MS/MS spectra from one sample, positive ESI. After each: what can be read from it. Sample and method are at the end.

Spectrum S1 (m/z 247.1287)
70.065:8[C4H8N+] 72.081:100[C4H10N+ valine immonium] 84.045:41[C4H6NO+] 118.086:75[C5H12NO2+ (*NC(C(=O)O)C(C)C)] 130.050:18[C5H8NO3+ (*C(=O)CCC(N)C(=O)O)] 156.102:6[C8H14NO2+ (C2H5NO3 lost)] 184.097:27[C9H14NO3+ (CH5NO2 lost)] 230.102:15[C10H16NO5+ (NH3 lost)] 247.129:14[C10H19N2O5+ precursor]
ID: [M+H]+ of C10H18N2O5, probably gamma-glutamylvaline, CC(C)C(NC(=O)CCC(N)C(=O)O)C(=O)O. Likely class: Carboxylic acids and derivatives. Retention time: 0.4 min.
Structure candidates for C10H18N2O5 [M+H]+, most likely first: gamma-glutamylvaline, CC(C)C(NC(=O)CCC(N)C(=O)O)C(=O)O, p=0.71; 2-amino-5-[[(1S)-1-carboxybutyl]amino]-5-oxopentanoic acid, CCCC(NC(=O)CCC(N)C(=O)O)C(=O)O, p=0.04; none of these, p=0.25

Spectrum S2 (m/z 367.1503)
60.045:15[C2H6NO+] 70.065:65[C4H8N+] 72.081:52[C4H10N+] 74.060:12[C3H8NO+] 84.045:32[C4H6NO+] 84.081:45[C5H10N+] 85.028:13[C4H5O2+] 86.097:47[C5H12N+] 88.039:10[C3H6NO2+] 102.055:28[C4H8NO2+] 110.071:61 118.086:13[C5H12NO2+] 120.081:11[C8H10N+] 129.102:35[C6H13N2O+] 130.065:11[C9H8N+] 130.086:12[C6H12NO2+] 136.076:61[C8H10NO+] 144.081:33[C10H10N+] 156.077:100 168.080:10[C12H10N+] 169.061:10[C7H9N2O3+] 170.060:17[C11H8NO+] 182.082:11[C9H12NO3+] 184.076:22[C12H10NO+] 188.071:23[C11H10NO2+] 193.098:10[C10H13N2O2+] 202.087:30[C12H12NO2+] 205.119:17[C8H17N2O4+] 229.098:38[C13H13N2O2+] 230.081:55[C13H12NO3+] 235.119:19 247.108:29[C13H15N2O3+] 253.130:16[C13H19NO4+•] 258.112:12[C15H16NO3+] 332.113:18[C17H18NO6+ (H2O + NH3 lost)] 367.151:18[C17H23N2O7+ precursor]
ID: Ion C17H23N2O7+, likely [M+H]+ of C17H22N2O7; structure open. Retention time: 0.5 min.

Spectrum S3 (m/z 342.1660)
70.065:100[C4H8N+] 72.081:9[C4H10N+] 84.045:6[C4H6NO+] 84.081:10[C5H10N+] 86.097:9[C5H12N+] 110.071:10[C5H8N3+] 116.071:47[C5H10NO2+] 129.102:7[C6H13N2O+] 160.076:6[C10H10NO+] 199.108:39[C9H15N2O3+] 227.103:45[C10H15N2O4+] 342.167:4[C15H24N3O6+ precursor]
ID: [M+H]+ of C15H23N3O6; probably Pro-Glu-Pro, O=C(O)CCC(NC(=O)C1CCCN1)C(=O)N1CCCC1C(=O)O or a near isomer. Likely class: Polypeptides. Retention time: 0.5 min.
Structure candidates for C15H23N3O6 [M+H]+, most likely first: Pro-Glu-Pro, O=C(O)CCC(NC(=O)C1CCCN1)C(=O)N1CCCC1C(=O)O, p=0.72; none of these, p=0.28

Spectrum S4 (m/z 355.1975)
70.065:55[C4H8N+] 116.071:46[C5H10NO2+] 141.102:71[C7H13N2O+] 169.097:100[C8H13N2O2+] 187.108:29[C8H15N2O3+] 240.134:41[C11H18N3O3+] 284.160:10[C13H22N3O4+ (C3H5NO lost)] 355.198:17[C16H27N4O5+ precursor]
ID: [M+H]+ of C16H26N4O5; probably CC(N)C(=O)N1CCCC1C(=O)NC(C)C(=O)N1CCCC1C(=O)O or a near isomer. Likely class: Polypeptides. Retention time: 0.5 min.
Structure candidates for C16H26N4O5 [M+H]+, most likely first: CC(N)C(=O)N1CCCC1C(=O)NC(C)C(=O)N1CCCC1C(=O)O, p=0.77; none of these, p=0.23

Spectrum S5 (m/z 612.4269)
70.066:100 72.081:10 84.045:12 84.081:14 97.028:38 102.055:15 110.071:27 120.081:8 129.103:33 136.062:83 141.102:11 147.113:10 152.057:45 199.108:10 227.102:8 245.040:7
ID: Low-mass fragments fit 147.113 C6H15N2O2+, 141.102 C7H13N2O+, 136.062 C5H6N5+, 129.103 C6H13N2O+, 120.081 C8H10N+, 110.071 C5H8N3+, 102.055 C4H8NO2+, 97.028 C5H5O2+, 84.081 C5H10N+, 84.045 C4H6NO+, 72.081 C4H10N+, 70.066 C4H8N+. Retention time: 0.5 min.

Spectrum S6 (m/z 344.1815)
70.065:100[C4H8N+] 71.069:5 72.081:72[C4H10N+] 74.060:7[C3H8NO+] 84.044:17[C4H6NO+] 84.081:14[C5H10N+] 86.097:24[C5H12N+] 88.039:4[C3H6NO2+] 102.055:15[C4H8NO2+] 110.071:5[C5H8N3+] 114.055:6[C5H8NO2+] 115.087:12[C5H11N2O+] 116.071:61[C5H10NO2+] 118.086:31[C5H12NO2+] 129.102:18[C6H13N2O+] 143.082:14[C6H11N2O2+] 155.082:5[C7H11N2O2+] 161.092:13[C6H13N2O3+] 175.119:5 181.097:35[C9H13N2O2+] 185.092:38[C8H13N2O3+] 201.124:27[C9H17N2O3+] 209.092:28[C10H13N2O3+] 215.139:9[C10H19N2O3+] 227.102:7[C10H15N2O4+] 229.119:16[C10H17N2O4+] 230.114:7[C9H16N3O4+] 245.113:5[C10H17N2O5+ (C5H9NO lost)] 256.129:4[C11H18N3O4+ (C4H8O2 lost)]
ID: [M+H]+ of C15H25N3O6; probably Glu-Val-Pro, CC(C)C(NC(=O)C(N)CCC(=O)O)C(=O)N1CCCC1C(=O)O or a near isomer. Retention time: 0.5 min.
Structure candidates for C15H25N3O6 [M+H]+, most likely first: Glu-Val-Pro, CC(C)C(NC(=O)C(N)CCC(=O)O)C(=O)N1CCCC1C(=O)O, p=0.73; Glu-Pro-Val, CC(C)C(NC(=O)C1CCCN1C(=O)C(N)CCC(=O)O)C(=O)O, p=0.04; none of these, p=0.23

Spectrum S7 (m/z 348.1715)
56.050:8[C3H6N+] 60.045:5[C2H6NO+] 60.056:15 61.011:4[C2H5S+] 70.065:59[C4H8N+] 72.081:22[C4H10N+] 74.060:7[C3H8NO+] 84.045:9[C4H6NO+] 84.081:15[C5H10N+] 86.097:66[C5H12N+] 98.060:18[C5H8NO+] 102.055:4[C4H8NO2+] 104.053:35[C4H10NS+] 110.071:10[C5H8N3+] 112.087:15[C5H10N3+] 114.103:10[C5H12N3+] 115.087:9[C5H11N2O+] 116.071:26[C5H10NO2+] 118.086:4[C5H12NO2+] 120.081:7[C8H10N+] 129.102:13[C6H13N2O+] 130.050:5[C5H8NO3+] 130.086:4[C6H12NO2+] 130.098:9[C5H12N3O+] 140.071:4[C7H10NO2+] 146.064:36[C6H12NOS+] 157.109:4[C6H13N4O+] 158.093:51[C6H12N3O2+] 174.058:14[C7H12NO2S+] 175.119:81[C6H15N4O2+] 201.123:6[C9H17N2O3+] 203.103:6[C8H15N2O4+] 229.118:4[C10H17N2O4+] 231.098:6 330.159:6[C13H24N5O3S+ (H2O lost)] 348.171:100[C13H26N5O4S+ precursor]
ID: Tentative composition C13H26N5O4S+. Retention time: 0.5 min.

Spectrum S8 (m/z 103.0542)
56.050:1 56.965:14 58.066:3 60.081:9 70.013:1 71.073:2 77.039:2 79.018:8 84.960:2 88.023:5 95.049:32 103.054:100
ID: Ion formula C8H7+; adduct and structure open. Possibly formed in the source. Retention time: 0.5 min.

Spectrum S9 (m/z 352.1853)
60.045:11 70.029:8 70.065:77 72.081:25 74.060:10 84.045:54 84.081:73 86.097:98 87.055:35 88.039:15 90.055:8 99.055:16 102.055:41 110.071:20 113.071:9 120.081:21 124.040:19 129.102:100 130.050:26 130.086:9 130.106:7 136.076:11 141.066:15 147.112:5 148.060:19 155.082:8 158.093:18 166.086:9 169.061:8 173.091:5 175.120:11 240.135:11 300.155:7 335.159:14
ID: Neutral losses: NH3 to 335.159. Low-mass fragments fit 169.061 C7H9N2O3+, 158.093 C6H12N3O2+, 155.082 C7H11N2O2+, 141.066 C6H9N2O2+, 136.076 C8H10NO+, 130.086 C6H12NO2+, 130.050 C5H8NO3+, 129.102 C6H13N2O+, 124.040 C6H6NO2+, 120.081 C8H10N+, 113.071 C5H9N2O+, 110.071 C5H8N3+, 102.055 C4H8NO2+, 99.055 C4H7N2O+, 90.055 C3H8NO2+, 88.039 C3H6NO2+, 87.055 C3H7N2O+, 86.097 C5H12N+, 84.081 C5H10N+, 84.045 C4H6NO+, 74.060 C3H8NO+, 72.081 C4H10N+, 70.065 C4H8N+, 70.029 C3H4NO+, 60.045 C2H6NO+. Retention time: 0.5 min.

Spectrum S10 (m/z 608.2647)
60.045:5[C2H6NO+] 70.065:47[C4H8N+] 72.081:5[C4H10N+] 84.045:8[C4H6NO+] 84.081:8[C5H10N+] 86.097:6[C5H12N+] 101.071:5[C4H9N2O+] 110.072:5[C5H8N3+] 120.080:7[C8H10N+] 129.102:16[C6H13N2O+] 136.076:7[C8H10NO+] 151.048:5[C5H8N2NaO2+] 169.059:6[C5H10N2NaO3+] 187.108:21[C8H15N2O3+] 204.135:5[C8H18N3O3+] 231.097:4 333.191:35 361.185:14 379.197:26 404.227:54 476.212:42 488.211:4 493.239:100[C20H34N6NaO7+] 494.241:7 563.617:4 608.267:27[C24H39N7NaO10+ precursor]
ID: Ion C24H39N7NaO10+, likely [M+Na]+ of C24H39N7O10; structure open. Retention time: 0.5 min.

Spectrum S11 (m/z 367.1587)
60.045:10[C2H6NO+] 70.065:40[C4H8N+] 72.081:27[C4H10N+] 74.060:8[C3H8NO+] 84.045:37[C4H6NO+] 84.081:44[C5H10N+] 86.097:34[C5H12N+] 88.039:8[C3H6NO2+] 101.071:6[C4H9N2O+] 102.055:27[C4H8NO2+] 110.071:16[C5H8N3+] 116.071:4[C5H10NO2+] 120.081:5[C8H10N+] 127.087:5[C6H11N2O+] 129.102:27[C6H13N2O+] 130.050:14[C5H8NO3+] 136.076:25[C8H10NO+] 141.066:12[C6H9N2O2+] 148.061:15[C5H10NO4+] 156.078:9 159.077:11[C6H11N2O3+] 165.055:7[C9H9O3+] 175.119:5[C6H15N4O2+] 182.081:18[C9H12NO3+] 187.071:6[C7H11N2O4+] 202.086:6[C12H12NO2+] 213.123:6[C10H17N2O3+] 225.085:30[C8H14N2NaO4+] 229.098:7[C13H13N2O2+] 230.081:11[C13H12NO3+] 239.104:7[C11H15N2O4+] 247.107:5[C13H15N2O3+] 250.116:8[C10H17N3NaO3+] 296.121:67[C11H19N3NaO5+ (C3H5NO lost)] 297.126:6 367.159:100[C14H24N4NaO6+ precursor]
ID: Tentatively CC(=O)NC(C)C(=O)NC(C)C(=O)NC(C)C(=O)NC(C)C(=O)O or a related isomer (C14H24N4O6, [M+Na]+). This ion alone may not settle the call. Retention time: 0.6 min.

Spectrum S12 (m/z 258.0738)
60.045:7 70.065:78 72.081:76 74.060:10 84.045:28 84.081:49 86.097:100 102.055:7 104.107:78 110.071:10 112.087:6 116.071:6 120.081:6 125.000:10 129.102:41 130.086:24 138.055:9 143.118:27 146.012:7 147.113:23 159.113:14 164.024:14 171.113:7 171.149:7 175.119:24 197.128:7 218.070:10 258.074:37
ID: Tentative composition C12H13NNaO4+. This ion alone may not settle the call. Retention time: 0.6 min.

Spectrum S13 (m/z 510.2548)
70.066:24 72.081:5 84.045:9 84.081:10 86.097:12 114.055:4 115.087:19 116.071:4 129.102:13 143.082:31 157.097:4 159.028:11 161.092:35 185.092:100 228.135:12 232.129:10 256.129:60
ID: Low-mass fragments fit 161.092 C6H13N2O3+, 143.082 C6H11N2O2+, 129.102 C6H13N2O+, 115.087 C5H11N2O+, 86.097 C5H12N+, 84.081 C5H10N+, 84.045 C4H6NO+, 70.066 C4H8N+. Retention time: 0.6 min.

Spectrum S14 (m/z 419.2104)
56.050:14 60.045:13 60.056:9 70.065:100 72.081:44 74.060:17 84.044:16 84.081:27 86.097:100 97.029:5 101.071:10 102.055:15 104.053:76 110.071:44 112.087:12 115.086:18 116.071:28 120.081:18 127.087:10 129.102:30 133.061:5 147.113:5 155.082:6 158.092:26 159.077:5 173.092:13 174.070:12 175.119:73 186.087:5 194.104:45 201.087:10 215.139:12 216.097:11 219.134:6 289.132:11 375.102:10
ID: Low-mass fragments fit 173.092 C7H13N2O3+, 158.092 C6H12N3O2+, 155.082 C7H11N2O2+, 147.113 C6H15N2O2+, 129.102 C6H13N2O+, 127.087 C6H11N2O+, 120.081 C8H10N+, 116.071 C5H10NO2+, 115.086 C5H11N2O+, 112.087 C5H10N3+, 110.071 C5H8N3+, 102.055 C4H8NO2+, 101.071 C4H9N2O+, 97.029 C5H5O2+, 86.097 C5H12N+, 84.081 C5H10N+, 84.044 C4H6NO+, 74.060 C3H8NO+, 72.081 C4H10N+, 70.065 C4H8N+, 60.045 C2H6NO+, 56.050 C3H6N+. Formula candidates: C21H31N4O3S+ 0.08. Retention time: 0.6 min.

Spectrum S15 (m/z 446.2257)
70.066:29[C4H8N+] 72.081:35[C4H10N+] 74.060:6[C3H8NO+] 84.045:13[C4H6NO+] 84.081:15[C5H10N+] 86.097:100[C5H12N+] 102.055:9[C4H8NO2+] 110.071:8[C5H8N3+] 115.087:12[C5H11N2O+] 129.102:15[C6H13N2O+] 143.082:16[C6H11N2O2+] 155.082:6[C7H11N2O2+] 159.113:6[C7H15N2O2+] 173.092:7[C7H13N2O3+] 183.113:6[C9H15N2O2+] 185.092:12[C8H13N2O3+] 187.107:11[C8H15N2O3+] 229.119:11[C10H17N2O4+]
ID: Tentative composition C18H32N5O8+. This ion alone may not settle the call. Retention time: 0.6 min.
